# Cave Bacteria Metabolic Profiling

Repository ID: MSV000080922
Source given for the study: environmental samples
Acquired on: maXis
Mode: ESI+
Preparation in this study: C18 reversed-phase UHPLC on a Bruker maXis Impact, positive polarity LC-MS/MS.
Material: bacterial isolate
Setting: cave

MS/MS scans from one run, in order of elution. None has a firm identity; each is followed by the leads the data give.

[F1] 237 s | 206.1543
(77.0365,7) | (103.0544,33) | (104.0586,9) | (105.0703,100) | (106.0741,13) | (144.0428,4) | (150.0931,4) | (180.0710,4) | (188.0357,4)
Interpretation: Composition C13H20NO+; not identified further. This scan alone may not settle the call.
Fragment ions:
  150.0931 C9H12NO+ (C4H8 lost)
  105.0703 C8H9+ (C5H11NO lost)
  103.0544 C8H7+ (C5H13NO lost)

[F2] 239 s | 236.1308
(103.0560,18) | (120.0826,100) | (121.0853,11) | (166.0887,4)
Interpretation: [M+H]+ of C13H17NO3; best candidate, uncertain: Phe-C4:0, CCCC(=O)NC(Cc1ccccc1)C(=O)O.
Candidates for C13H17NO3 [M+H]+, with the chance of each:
  Phe-C4:0, CCCC(=O)NC(Cc1ccccc1)C(=O)O 55%
  2-(2-methylpropanoylamino)-3-phenylpropanoic acid, CC(C)C(=O)NC(Cc1ccccc1)C(=O)O 6%
  not listed 39%
Fragment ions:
  120.0826 C8H10N+ (C5H8O3 lost)
  103.0560 C8H7+ (C5H11NO3 lost)

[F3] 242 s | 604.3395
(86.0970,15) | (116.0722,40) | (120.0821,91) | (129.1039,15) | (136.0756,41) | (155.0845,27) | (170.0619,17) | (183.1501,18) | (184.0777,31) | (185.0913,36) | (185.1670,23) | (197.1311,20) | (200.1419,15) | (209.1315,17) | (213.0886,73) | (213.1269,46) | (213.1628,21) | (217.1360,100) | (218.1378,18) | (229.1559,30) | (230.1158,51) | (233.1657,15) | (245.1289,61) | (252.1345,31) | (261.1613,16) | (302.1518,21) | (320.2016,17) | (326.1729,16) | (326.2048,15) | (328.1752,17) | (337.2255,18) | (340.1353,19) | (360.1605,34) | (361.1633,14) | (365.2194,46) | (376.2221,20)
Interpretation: Small ions: 116.0722 C5H10NO2+, 86.0970 C5H12N+. No confident formula. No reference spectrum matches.

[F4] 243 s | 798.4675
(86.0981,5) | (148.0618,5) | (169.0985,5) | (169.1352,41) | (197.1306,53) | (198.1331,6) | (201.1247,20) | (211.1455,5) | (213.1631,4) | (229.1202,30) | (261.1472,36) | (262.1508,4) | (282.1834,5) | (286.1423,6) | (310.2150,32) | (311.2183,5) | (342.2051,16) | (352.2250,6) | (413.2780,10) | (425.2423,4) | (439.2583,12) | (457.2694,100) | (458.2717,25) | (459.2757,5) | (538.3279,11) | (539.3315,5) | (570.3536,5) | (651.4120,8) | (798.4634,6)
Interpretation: Likely formula C37H63N7O12 ([M+H]+, ion C37H64N7O12+). This scan alone may not settle the call.
Fragment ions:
  798.4634 precursor
  213.1631 C16H21+
  211.1455 C11H19N2O2+
  201.1247 C9H17N2O3+
  169.1352 C9H17N2O+
  169.0985 C8H13N2O2+
  86.0981 C5H12N+

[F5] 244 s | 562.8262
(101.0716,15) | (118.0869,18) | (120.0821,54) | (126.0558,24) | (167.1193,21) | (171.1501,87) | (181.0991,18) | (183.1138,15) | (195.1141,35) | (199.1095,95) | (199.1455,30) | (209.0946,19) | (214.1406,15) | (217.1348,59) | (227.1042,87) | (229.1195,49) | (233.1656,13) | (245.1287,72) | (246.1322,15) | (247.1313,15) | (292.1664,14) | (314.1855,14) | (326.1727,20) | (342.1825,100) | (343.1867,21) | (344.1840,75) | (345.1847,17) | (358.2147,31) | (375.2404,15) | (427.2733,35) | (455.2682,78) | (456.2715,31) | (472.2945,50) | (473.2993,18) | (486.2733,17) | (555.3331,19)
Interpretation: Small ions: 118.0869 C5H12NO2+, 101.0716 C4H9N2O+. No confident formula. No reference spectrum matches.

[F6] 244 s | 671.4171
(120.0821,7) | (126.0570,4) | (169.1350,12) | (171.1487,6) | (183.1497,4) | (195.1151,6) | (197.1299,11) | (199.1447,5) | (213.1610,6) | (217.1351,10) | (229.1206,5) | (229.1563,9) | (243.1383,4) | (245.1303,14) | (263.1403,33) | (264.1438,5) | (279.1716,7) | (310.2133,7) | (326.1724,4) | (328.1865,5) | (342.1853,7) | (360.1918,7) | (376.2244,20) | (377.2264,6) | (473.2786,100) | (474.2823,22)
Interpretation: [M+H]+ of C35H54N6O7; a weak lead is CC(C)CC(NC(=O)C(Cc1ccccc1)NC(=O)C1CCCN1C(=O)C1CCCN1C(=O)C(NC(=O)C(N)C(C)C)C(C)C)C(=O)O or something close to it.
Candidates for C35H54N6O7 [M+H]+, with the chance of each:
  CC(C)CC(NC(=O)C(Cc1ccccc1)NC(=O)C1CCCN1C(=O)C1CCCN1C(=O)C(NC(=O)C(N)C(C)C)C(C)C)C(=O)O 55%
  CCC(C)C(NC(=O)C(Cc1ccccc1)NC(=O)C1CCCN1C(=O)C1CCCN1C(=O)C(NC(=O)C(N)C(C)C)C(C)C)C(=O)O (in silico) 5%
  not listed 40%
Fragment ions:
  473.2786 C25H37N4O5+ (C10H18N2O2 lost)
  217.1351 C13H17N2O+
  213.1610 C11H21N2O2+
  199.1447 C10H19N2O2+
  197.1299 C10H17N2O2+
  183.1497 C10H19N2O+
  171.1487 C9H19N2O+
  169.1350 C9H17N2O+
  120.0821 C8H10N+

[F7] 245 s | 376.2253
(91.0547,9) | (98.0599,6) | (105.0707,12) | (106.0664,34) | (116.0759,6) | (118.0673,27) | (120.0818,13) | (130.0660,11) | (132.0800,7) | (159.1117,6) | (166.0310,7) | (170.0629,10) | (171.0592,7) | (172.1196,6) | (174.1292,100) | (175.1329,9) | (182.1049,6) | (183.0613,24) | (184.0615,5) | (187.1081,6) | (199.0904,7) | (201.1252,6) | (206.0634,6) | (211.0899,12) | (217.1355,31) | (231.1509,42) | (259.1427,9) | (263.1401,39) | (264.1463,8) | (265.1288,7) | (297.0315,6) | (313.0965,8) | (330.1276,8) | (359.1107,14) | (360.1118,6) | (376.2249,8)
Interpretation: Best ion formula, uncertain: C20H30N3O4+. This scan alone may not settle the call.
Fragment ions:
  376.2249 precursor
  259.1427 C15H19N2O2+ (C5H11NO2 lost)
  231.1509 C14H19N2O+ (C6H11NO3 lost)
  217.1355 C13H17N2O+ (C7H13NO3 lost)
  187.1081 C8H15N2O3+ (C12H15NO lost)
  184.0615 C8H10NO4+ (C12H20N2 lost)
  174.1292 C12H16N+
  159.1117 C7H15N2O2+
  132.0800 C9H10N+
  130.0660 C9H8N+
  120.0818 C8H10N+
  106.0664 C7H8N+
  105.0707 C8H9+
  98.0599 C5H8NO+
  91.0547 C7H7+

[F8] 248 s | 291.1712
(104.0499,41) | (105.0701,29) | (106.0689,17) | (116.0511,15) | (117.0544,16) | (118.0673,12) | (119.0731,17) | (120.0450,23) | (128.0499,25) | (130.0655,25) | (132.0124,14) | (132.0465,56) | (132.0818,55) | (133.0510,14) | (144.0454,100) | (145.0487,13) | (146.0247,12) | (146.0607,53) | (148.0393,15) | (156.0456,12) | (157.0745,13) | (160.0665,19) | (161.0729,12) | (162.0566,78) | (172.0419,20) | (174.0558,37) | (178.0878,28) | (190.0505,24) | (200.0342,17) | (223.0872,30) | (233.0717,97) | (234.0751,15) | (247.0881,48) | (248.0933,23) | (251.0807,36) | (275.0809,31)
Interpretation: Best ion formula, uncertain: C16H23N2O3+. This scan alone may not settle the call.
Fragment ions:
  190.0505 C10H8NO3+ (C6H15N lost)
  178.0878 C10H12NO2+ (C6H11NO lost)
  174.0558 C10H8NO2+ (C6H15NO lost)
  162.0566 C9H8NO2+ (C7H15NO lost)
  161.0729 C9H9N2O+ (C7H14O2 lost)
  157.0745 C10H9N2+ (C6H14O3 lost)
  156.0456 C10H6NO+ (C6H17NO2 lost)
  148.0393 C8H6NO2+ (C8H17NO lost)
  146.0607 C9H8NO+ (C7H15NO2 lost)
  144.0454 C9H6NO+ (C7H17NO2 lost)
  132.0818 C9H10N+ (C7H13NO3 lost)
  130.0655 C9H8N+ (C7H15NO3 lost)
  128.0499 C9H6N+ (C7H17NO3 lost)
  120.0450 C7H6NO+ (C9H17NO2 lost)
  117.0544 C5H9O3+ (C11H14N2 lost)
  116.0511 C8H6N+ (C8H17NO3 lost)
  105.0701 C8H9+ (C8H14N2O3 lost)
  104.0499 C7H6N+ (C9H17NO3 lost)

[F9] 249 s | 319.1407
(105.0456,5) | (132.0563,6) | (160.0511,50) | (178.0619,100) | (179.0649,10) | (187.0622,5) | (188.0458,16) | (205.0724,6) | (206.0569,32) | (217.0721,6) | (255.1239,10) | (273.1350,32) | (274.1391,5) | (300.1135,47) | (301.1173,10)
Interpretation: Likely formula C15H18N4O4 ([M+H]+, ion C15H19N4O4+). Likely class: Carboxylic acids and derivatives. This scan alone may not settle the call.
Fragment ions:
  273.1350 C14H17N4O2+ (CH2O2 lost)
  255.1239 C14H15N4O+ (CH2O2 + H2O lost)
  217.0721 C10H9N4O2+ (C5H10O2 lost)
  206.0569 C9H8N3O3+ (C6H11NO lost)
  205.0724 C9H9N4O2+ (C6H10O2 lost)
  188.0458 C9H6N3O2+ (C6H13NO2 lost)
  187.0622 C9H7N4O+ (C6H12O3 lost)
  178.0619 C8H8N3O2+ (C7H11NO2 lost)
  160.0511 C8H6N3O+ (C7H13NO3 lost)
  132.0563 C7H6N3+ (C8H13NO4 lost)
  105.0456 C6H5N2+

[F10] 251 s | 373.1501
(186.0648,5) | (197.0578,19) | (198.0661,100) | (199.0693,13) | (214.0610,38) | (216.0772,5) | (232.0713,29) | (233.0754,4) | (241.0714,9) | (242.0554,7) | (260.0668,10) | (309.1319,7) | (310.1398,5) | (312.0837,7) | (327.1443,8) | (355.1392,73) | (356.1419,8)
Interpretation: Best ion formula, uncertain: C18H21N4O5+. This scan alone may not settle the call.
Fragment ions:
  355.1392 C18H19N4O4+ (H2O lost)
  327.1443 C17H19N4O3+ (CH2O2 lost)
  312.0837 C17H14NO5+ (CH7N3 lost)
  260.0668 C12H10N3O4+ (C6H11NO lost)
  242.0554 C12H8N3O3+ (C6H13NO2 lost)
  241.0714 C12H9N4O2+ (C6H12O3 lost)
  232.0713 C11H10N3O3+ (C7H11NO2 lost)
  216.0772 C11H10N3O2+ (C7H11NO3 lost)
  214.0610 C11H8N3O2+ (C7H13NO3 lost)
  198.0661 C11H8N3O+ (C7H13NO4 lost)
  186.0648 C10H8N3O+ (C8H13NO4 lost)

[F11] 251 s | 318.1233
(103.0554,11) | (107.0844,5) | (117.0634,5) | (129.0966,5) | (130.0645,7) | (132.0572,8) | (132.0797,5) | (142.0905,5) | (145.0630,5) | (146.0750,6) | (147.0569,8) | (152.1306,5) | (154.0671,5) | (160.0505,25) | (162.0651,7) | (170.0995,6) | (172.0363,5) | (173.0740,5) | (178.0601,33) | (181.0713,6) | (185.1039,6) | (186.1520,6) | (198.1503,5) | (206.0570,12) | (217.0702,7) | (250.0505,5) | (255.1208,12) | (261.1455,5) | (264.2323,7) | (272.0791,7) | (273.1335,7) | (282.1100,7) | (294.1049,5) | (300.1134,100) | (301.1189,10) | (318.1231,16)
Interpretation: Precursor loses H2O to 300.1134. No confident formula. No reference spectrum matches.

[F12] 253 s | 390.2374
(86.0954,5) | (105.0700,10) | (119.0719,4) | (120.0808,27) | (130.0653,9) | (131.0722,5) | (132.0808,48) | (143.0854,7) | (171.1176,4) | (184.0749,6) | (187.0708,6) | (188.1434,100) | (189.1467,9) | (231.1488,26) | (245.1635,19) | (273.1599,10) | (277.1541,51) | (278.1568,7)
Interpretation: Best ion formula, uncertain: C21H32N3O4+.
Fragment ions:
  277.1541 C15H21N2O3+ (C6H11NO lost)
  273.1599 C16H21N2O2+ (C5H11NO2 lost)
  245.1635 C15H21N2O+ (C6H11NO3 lost)
  231.1488 C14H19N2O+ (C7H13NO3 lost)
  188.1434 C13H18N+
  187.0708 C7H11N2O4+
  184.0749 C12H10NO+
  171.1176 C13H15+
  143.0854 C11H11+
  132.0808 C9H10N+
  131.0722 C6H11O3+
  130.0653 C9H8N+
  120.0808 C8H10N+
  119.0719 C5H11O3+
  105.0700 C8H9+
  86.0954 C5H12N+

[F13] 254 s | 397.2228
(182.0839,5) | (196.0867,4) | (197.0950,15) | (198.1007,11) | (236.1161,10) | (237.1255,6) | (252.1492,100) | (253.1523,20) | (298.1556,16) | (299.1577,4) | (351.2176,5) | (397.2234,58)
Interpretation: Formula candidates: C22H29N4O3+ (score 0.42, explains 100%). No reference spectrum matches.

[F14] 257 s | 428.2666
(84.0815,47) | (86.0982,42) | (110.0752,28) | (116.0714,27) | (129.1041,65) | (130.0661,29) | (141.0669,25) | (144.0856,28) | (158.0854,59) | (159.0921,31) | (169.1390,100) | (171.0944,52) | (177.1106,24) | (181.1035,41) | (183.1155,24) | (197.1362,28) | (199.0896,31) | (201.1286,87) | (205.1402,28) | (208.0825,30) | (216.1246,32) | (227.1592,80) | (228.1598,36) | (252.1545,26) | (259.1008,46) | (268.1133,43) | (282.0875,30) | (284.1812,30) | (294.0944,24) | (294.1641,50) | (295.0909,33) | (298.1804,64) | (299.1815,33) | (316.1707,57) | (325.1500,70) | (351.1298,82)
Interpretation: Small ions: 129.1041 C6H13N2O+, 116.0714 C5H10NO2+, 86.0982 C5H12N+, 84.0815 C5H10N+. Often a marker: 86.0982 (leucine or isoleucine immonium), 84.0815 (lysine or pipecolate immonium); isomers are possible. No confident formula. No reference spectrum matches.

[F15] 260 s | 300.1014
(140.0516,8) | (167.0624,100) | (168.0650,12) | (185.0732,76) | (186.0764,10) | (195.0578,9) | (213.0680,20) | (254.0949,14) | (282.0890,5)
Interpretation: Likely formula C15H13N3O4 ([M+H]+, ion C15H14N3O4+). This scan alone may not settle the call.
Candidates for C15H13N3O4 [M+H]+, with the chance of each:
  O=C(NC(CO)C(=O)O)c1cc2c(cn1)[nH]c1ccccc12 (in silico) 13%
  O=C(NC(CO)C(=O)O)c1nccc2c1[nH]c1ccccc12 (in silico) 4%
  not listed 83%
Fragment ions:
  282.0890 C15H12N3O3+ (H2O lost)
  254.0949 C14H12N3O2+ (CH2O2 lost)
  213.0680 C12H9N2O2+ (C3H5NO2 lost)
  195.0578 C12H7N2O+ (C3H7NO3 lost)
  185.0732 C11H9N2O+ (C4H5NO3 lost)
  167.0624 C11H7N2+ (C4H7NO4 lost)
